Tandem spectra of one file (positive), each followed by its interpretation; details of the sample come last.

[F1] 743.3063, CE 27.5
121.065 | 17 C8H9O+ / 137.060 | 28 C8H9O2+ / 146.073 | 16 C10H10O+• / 151.075 | 100 C9H11O2+ / 172.088 | 14 C12H12O+• / 177.091 | 36 C11H13O2+ / 188.083 | 21 C12H12O2+• / 189.091 | 21 C12H13O2+ /
203.107 | 24 C13H15O2+ / 247.097 | 54 C14H15O4+ / 271.097 | 14 C16H15O4+ / 285.112 | 11 C17H17O4+ / 507.202 | 19 C29H31O8+ / 725.296 | 47 C42H45O11+ (H2O lost)
Call: Ion C42H47O12+, likely [M+H]+ of C42H46O12; structure open. Likely class: Furanoid lignans. Confidence 0.84.
Ranked candidates for C42H46O12 [M+H]+: 43% diarctigenin, COc1ccc(CC2COC(=O)C2Cc2cc(OC)c(O)c(-c3cc(CC4C(=O)OCC4Cc4ccc(OC)c(OC)c4)cc(OC)c3O)c2)cc1OC; 6% COc1ccc(CC2COC(=O)C2Cc2ccc(Oc3cc(CC4C(=O)OCC4Cc4ccc(OC)c(OC)c4)cc(OC)c3O)c(OC)c2)cc1OC; 51% something else

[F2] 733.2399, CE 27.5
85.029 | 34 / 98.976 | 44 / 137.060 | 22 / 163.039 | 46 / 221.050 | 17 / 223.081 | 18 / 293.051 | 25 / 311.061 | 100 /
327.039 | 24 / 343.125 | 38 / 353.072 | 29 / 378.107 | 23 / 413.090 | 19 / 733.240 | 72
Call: Fragments with one fitting formula: 85.029 C4H5O2+. Formula: undetermined. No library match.

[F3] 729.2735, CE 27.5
105.070 | 14 C8H9+ / 110.037 | 12 C6H6O2+• / 125.060 | 30 C7H9O2+ / 137.060 | 14 C8H9O2+ / 143.070 | 11 C7H11O3+ / 145.101 | 15 C11H13+ / 153.055 | 69 C8H9O3+ / 167.070 | 42 C9H11O3+ /
173.096 | 11 C12H13O+ / 233.117 | 13 C14H17O3+ / 265.086 | 11 C17H13O3+ / 307.096 | 34 C19H15O4+ / 339.123 | 100 C20H19O5+ / 351.122 | 36 C21H19O5+
Call: Ion formula probably C37H45O15+. Confidence 0.83.

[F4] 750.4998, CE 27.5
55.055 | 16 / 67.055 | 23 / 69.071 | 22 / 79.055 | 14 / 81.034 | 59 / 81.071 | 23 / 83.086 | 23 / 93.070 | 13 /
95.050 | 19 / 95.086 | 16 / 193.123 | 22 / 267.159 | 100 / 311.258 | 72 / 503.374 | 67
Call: Fragments with one fitting formula: 95.086 C7H11+, 95.050 C6H7O+, 93.070 C7H9+, 83.086 C6H11+, 79.055 C6H7+. Formula: undetermined. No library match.

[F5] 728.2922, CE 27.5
89.039 | 6 C7H5+ / 117.034 | 19 C8H5O+ / 137.060 | 7 C8H9O2+ / 145.029 | 47 C9H5O2+ / 149.060 | 7 C9H9O2+ / 177.055 | 100 C10H9O3+
Call: Ion formula probably C37H46NO14+. Confidence 0.79.

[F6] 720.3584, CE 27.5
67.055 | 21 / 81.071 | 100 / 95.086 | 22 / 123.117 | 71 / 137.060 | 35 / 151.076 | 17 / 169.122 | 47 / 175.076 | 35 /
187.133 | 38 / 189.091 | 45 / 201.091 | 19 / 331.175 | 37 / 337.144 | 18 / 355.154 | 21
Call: Fragments with one fitting formula: 169.122 C10H17O2+, 123.117 C9H15+, 95.086 C7H11+, 81.071 C6H9+. Tentative formulas, best first: C37H54NO13+ (score 0.30, explains 92%). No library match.

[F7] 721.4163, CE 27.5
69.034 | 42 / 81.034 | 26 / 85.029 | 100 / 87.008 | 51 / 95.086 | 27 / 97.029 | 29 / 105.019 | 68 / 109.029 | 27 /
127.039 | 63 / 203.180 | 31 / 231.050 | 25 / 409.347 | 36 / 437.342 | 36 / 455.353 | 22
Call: Tentative formulas, best first: C39H61O12+ (score 0.69, explains 90%). If right, neutral C39H60O12, [M+H]+. Under C39H61O12+: fragment formulas: 455.353 C30H47O3+, 437.342 C30H45O2+, 409.347 C29H45O+, 231.050 C9H11O7+, 203.180 C15H23+, 127.039 C6H7O3+, 109.029 C6H5O2+, 105.019 C3H5O4+, 97.029 C5H5O2+, 95.086 C7H11+, 87.008 C3H3O3+, 85.029 C4H5O2+, 81.034 C5H5O+, 69.034 C4H5O+. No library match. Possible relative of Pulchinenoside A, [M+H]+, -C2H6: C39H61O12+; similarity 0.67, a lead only.

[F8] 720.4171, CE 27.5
67.055 | 17 C5H7+ / 79.055 | 25 C6H7+ / 81.034 | 30 C5H5O+ / 81.071 | 16 C6H9+ / 91.055 | 21 C7H7+ / 93.070 | 25 C7H9+ / 95.050 | 13 C6H7O+ / 95.086 | 10 C7H11+ /
105.070 | 15 C8H9+ / 119.086 | 11 C9H11+ / 147.117 | 16 C11H15+ / 267.159 | 32 C15H23O4+ / 281.175 | 34 C16H25O4+ / 473.290 | 100
Call: Ion formula probably C35H62NO14+. Confidence 0.81.

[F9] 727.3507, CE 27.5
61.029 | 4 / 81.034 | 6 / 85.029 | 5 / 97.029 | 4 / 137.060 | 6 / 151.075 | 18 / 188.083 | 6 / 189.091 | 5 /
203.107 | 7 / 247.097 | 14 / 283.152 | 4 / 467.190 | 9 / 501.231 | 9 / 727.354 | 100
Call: Fragments with one fitting formula: 137.060 C8H9O2+, 97.029 C5H5O2+, 85.029 C4H5O2+, 81.034 C5H5O+. Tentative formulas, best first: C34H56NaO15+ (score 0.10, explains 84%). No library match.

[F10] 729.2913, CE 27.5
81.034 | 10 C5H5O+ / 137.060 | 100 C8H9O2+ / 151.076 | 90 C9H11O2+ / 158.073 | 9 / 174.068 | 18 C11H10O2+• / 175.076 | 34 C11H11O2+ / 187.076 | 15 C12H11O2+ / 189.091 | 57 C12H13O2+ /
201.091 | 26 C13H13O2+ / 203.106 | 11 C13H15O2+ / 219.102 | 10 C13H15O3+ / 491.171 | 15 C28H27O8+ / 640.231 | 32 C37H36O10+• / 693.270 | 15 C41H41O10+ (2 H2O lost)
Call: Ion C41H45O12+, likely [M+H]+ of C41H44O12; structure open. Confidence 0.82.

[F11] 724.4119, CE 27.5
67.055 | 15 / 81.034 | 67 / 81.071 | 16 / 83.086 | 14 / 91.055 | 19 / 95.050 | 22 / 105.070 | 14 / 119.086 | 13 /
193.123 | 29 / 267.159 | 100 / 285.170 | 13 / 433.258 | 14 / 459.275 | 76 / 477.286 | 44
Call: Fragments with one fitting formula: 119.086 C9H11+, 105.070 C8H9+, 95.050 C6H7O+, 91.055 C7H7+, 81.071 C6H9+. Formula: undetermined. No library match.

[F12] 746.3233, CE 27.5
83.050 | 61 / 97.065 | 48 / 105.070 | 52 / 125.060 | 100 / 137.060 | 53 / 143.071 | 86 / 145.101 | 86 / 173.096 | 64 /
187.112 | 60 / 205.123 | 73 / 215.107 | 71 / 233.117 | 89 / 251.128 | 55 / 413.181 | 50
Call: Tentative formulas, best first: C34H52NO17+ (score 0.79, explains 91%). If right, neutral C34H48O17, [M+NH4]+. Under C34H52NO17+: peaks explained: 413.181 C20H29O9+, 251.128 C14H19O4+, 233.117 C14H17O3+, 215.107 C14H15O2+, 205.123 C13H17O2+, 187.112 C13H15O+, 173.096 C12H13O+, 145.101 C11H13+, 143.071 C7H11O3+, 137.060 C8H9O2+, 125.060 C7H9O2+, 105.070 C8H9+, 97.065 C6H9O+, 83.050 C5H7O+. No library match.

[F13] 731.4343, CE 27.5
61.029 | 5 C2H5O2+ / 67.055 | 6 C5H7+ / 69.034 | 3 C4H5O+ / 73.029 | 4 C3H5O2+ / 79.055 | 3 C6H7+ / 81.071 | 7 C6H9+ / 85.029 | 5 C4H5O2+ / 91.040 | 3 C3H7O3+ /
93.071 | 4 C7H9+ / 95.086 | 3 C7H11+ / 97.029 | 5 C5H5O2+ / 453.210 | 4 C21H34NaO9+ / 519.293 | 7 C27H44NaO8+ / 731.435 | 100 precursor
Call: Ion C39H64NaO11+, likely [M+Na]+ of C39H64O11; structure open. Confidence 0.81.

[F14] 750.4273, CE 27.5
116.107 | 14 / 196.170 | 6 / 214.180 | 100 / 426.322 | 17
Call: Mass differences fit C12H20O10 to 426.322. Tentative formulas, best first: C36H64NO15+ (score 0.55, explains 87%). Under C36H64NO15+: fragment formulas: 426.322 C24H44NO5+, 214.180 C12H24NO2+, 196.170 C12H22NO+. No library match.

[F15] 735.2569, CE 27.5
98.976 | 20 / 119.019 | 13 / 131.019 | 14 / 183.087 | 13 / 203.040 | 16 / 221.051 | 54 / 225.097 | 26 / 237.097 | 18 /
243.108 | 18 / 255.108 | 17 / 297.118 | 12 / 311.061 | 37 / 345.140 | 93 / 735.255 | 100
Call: Formula: undetermined. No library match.

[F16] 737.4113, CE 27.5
55.055 | 58 C4H7+ / 67.055 | 94 C5H7+ / 79.055 | 95 C6H7+ / 81.034 | 83 C5H5O+ / 81.071 | 100 C6H9+ / 91.055 | 78 C7H7+ / 93.070 | 79 C7H9+ / 105.070 | 71 C8H9+ /
107.086 | 60 C8H11+ / 119.086 | 66 C9H11+ / 145.101 | 51 C11H13+ / 275.201 | 75 C18H27O2+ / 283.154 | 83 C15H23O5+ / 557.347 | 100 C33H49O7+
Call: Ion formula probably C39H61O13+. Confidence 0.89.

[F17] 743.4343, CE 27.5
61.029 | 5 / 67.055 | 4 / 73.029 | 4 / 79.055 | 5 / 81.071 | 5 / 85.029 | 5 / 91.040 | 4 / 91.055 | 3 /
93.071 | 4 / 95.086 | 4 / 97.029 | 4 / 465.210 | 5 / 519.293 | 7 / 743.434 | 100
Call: Fragments with one fitting formula: 97.029 C5H5O2+, 95.086 C7H11+, 93.071 C7H9+, 91.040 C3H7O3+, 85.029 C4H5O2+. Formula: undetermined. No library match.

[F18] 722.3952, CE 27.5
67.055 | 20 C5H7+ / 79.055 | 25 C6H7+ / 81.034 | 56 C5H5O+ / 81.071 | 25 C6H9+ / 91.055 | 24 C7H7+ / 93.070 | 26 C7H9+ / 95.050 | 20 C6H7O+ / 105.070 | 21 C8H9+ /
135.117 | 24 C10H15+ / 163.112 | 34 C11H15O+ / 227.128 | 22 C12H19O4+ / 267.159 | 60 C15H23O4+ / 283.154 | 40 C15H23O5+ / 475.269 | 100
Call: Ion formula probably C34H60NO15+. Confidence 0.63.

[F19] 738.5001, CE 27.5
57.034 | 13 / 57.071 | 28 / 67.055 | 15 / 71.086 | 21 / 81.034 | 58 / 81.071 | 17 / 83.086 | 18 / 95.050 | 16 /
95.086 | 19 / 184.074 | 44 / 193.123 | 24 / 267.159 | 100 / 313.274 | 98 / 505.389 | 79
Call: Fragments with one fitting formula: 95.086 C7H11+, 95.050 C6H7O+, 83.086 C6H11+, 81.071 C6H9+, 81.034 C5H5O+. Formula: undetermined. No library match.

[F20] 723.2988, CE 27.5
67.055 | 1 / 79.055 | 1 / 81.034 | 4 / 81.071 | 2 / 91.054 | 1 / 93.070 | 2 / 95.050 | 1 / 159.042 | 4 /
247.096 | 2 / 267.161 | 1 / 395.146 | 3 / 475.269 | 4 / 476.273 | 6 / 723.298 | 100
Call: Fragments with one fitting formula: 95.050 C6H7O+, 93.070 C7H9+, 91.054 C7H7+, 81.071 C6H9+. Formula: undetermined. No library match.

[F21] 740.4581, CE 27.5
67.055 | 38 C5H7+ / 79.055 | 32 C6H7+ / 81.071 | 35 C6H9+ / 93.070 | 41 C7H9+ / 95.086 | 43 C7H11+ / 107.086 | 27 C8H11+ / 121.102 | 16 C9H13+ / 135.117 | 37 C10H15+ /
145.101 | 21 C11H13+ / 163.112 | 39 C11H15O+ / 227.128 | 45 C12H19O4+ / 283.154 | 50 C15H23O5+ / 335.258 | 100 C21H35O3+ / 543.369 | 77 C33H51O6+
Call: Ion formula probably C39H66NO12+. Confidence 0.64.

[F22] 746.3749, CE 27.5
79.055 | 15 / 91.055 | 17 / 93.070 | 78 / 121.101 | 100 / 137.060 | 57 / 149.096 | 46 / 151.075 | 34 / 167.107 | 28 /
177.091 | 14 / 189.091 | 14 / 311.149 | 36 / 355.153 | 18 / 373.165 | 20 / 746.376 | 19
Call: Fragments with one fitting formula: 149.096 C10H13O+, 121.101 C9H13+, 93.070 C7H9+, 91.055 C7H7+. Formula: undetermined. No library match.

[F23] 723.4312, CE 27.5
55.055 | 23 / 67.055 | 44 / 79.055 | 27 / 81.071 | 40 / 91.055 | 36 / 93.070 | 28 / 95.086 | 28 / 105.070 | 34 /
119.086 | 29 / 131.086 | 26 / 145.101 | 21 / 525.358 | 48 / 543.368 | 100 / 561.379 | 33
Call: Mass differences fit C6H10O5 to 561.379, C6H12O6 to 543.368. Fragments with one fitting formula: 145.101 C11H13+, 131.086 C10H11+, 119.086 C9H11+, 105.070 C8H9+, 95.086 C7H11+, 93.070 C7H9+, 91.055 C7H7+. Formula: undetermined. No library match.

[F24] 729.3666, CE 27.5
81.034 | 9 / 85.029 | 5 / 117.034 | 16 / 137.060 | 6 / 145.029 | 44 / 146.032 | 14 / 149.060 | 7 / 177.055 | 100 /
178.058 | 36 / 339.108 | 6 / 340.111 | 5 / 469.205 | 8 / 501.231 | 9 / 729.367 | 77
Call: Fragments with one fitting formula: 85.029 C4H5O2+, 81.034 C5H5O+. Formula: undetermined. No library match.

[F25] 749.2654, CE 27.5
55.019 | 58 C3H3O+ / 69.034 | 42 C4H5O+ / 85.029 | 39 C4H5O2+ / 97.029 | 42 C5H5O2+ / 109.029 | 73 C6H5O2+ / 121.065 | 88 C8H9O+ / 137.060 | 42 C8H9O2+ / 149.023 | 39 C8H5O3+ /
157.065 | 60 C11H9O+ / 231.064 | 48 / 295.097 | 100 C18H15O4+ / 313.107 | 58 C18H17O5+ / 367.118 | 94 C21H19O6+ / 397.128 | 42 C22H21O7+
Call: Ion formula probably C36H45O17+. Confidence 0.65.

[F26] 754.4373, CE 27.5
67.055 | 16 C5H7+ / 79.055 | 19 C6H7+ / 81.071 | 26 C6H9+ / 91.055 | 23 C7H7+ / 93.070 | 19 C7H9+ / 95.086 | 13 C7H11+ / 105.070 | 33 C8H9+ / 119.086 | 19 C9H11+ /
133.101 | 18 C10H13+ / 145.101 | 13 C11H13+ / 275.201 | 29 C18H27O2+ / 283.154 | 53 C15H23O5+ / 349.237 | 16 C21H33O4+ / 557.348 | 100 C33H49O7+
Call: Ion C39H64NO13+, likely [M+NH4]+ of C39H60O13; structure open. Confidence 0.81.

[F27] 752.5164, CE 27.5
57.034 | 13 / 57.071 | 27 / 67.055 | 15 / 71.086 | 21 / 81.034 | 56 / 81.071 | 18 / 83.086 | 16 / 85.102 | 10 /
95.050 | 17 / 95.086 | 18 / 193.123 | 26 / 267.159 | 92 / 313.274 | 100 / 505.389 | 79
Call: Fragments with one fitting formula: 95.086 C7H11+, 95.050 C6H7O+, 83.086 C6H11+, 81.071 C6H9+. Formula: undetermined. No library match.

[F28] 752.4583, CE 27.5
67.055 | 21 C5H7+ / 79.055 | 22 C6H7+ / 81.071 | 26 C6H9+ / 91.055 | 28 C7H7+ / 93.071 | 26 C7H9+ / 95.086 | 16 C7H11+ / 97.065 | 17 C6H9O+ / 105.070 | 35 C8H9+ /
119.086 | 19 C9H11+ / 133.101 | 18 C10H13+ / 275.201 | 34 C18H27O2+ / 281.175 | 26 C16H25O4+ / 349.238 | 16 C21H33O4+ / 555.369 | 100 C34H51O6+
Call: Ion formula probably C40H66NO12+. Confidence 0.58.

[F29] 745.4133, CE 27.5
61.029 | 4 C2H5O2+ / 67.055 | 5 C5H7+ / 73.029 | 3 C3H5O2+ / 79.055 | 4 C6H7+ / 81.071 | 5 C6H9+ / 85.029 | 4 C4H5O2+ / 93.070 | 5 C7H9+ / 95.086 | 4 C7H11+ /
97.029 | 4 C5H5O2+ / 163.112 | 3 C11H15O+ / 249.110 | 9 C12H18NaO4+ / 467.189 | 11 C21H32NaO10+ / 519.294 | 5 C27H44NaO8+ / 745.413 | 100 precursor
Call: Ion C39H62NaO12+, likely [M+Na]+ of C39H62O12; structure open. Confidence 0.78.

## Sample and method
Organism listed for the study: Forsythia viridissima
MS platform: Q Exactive
Study: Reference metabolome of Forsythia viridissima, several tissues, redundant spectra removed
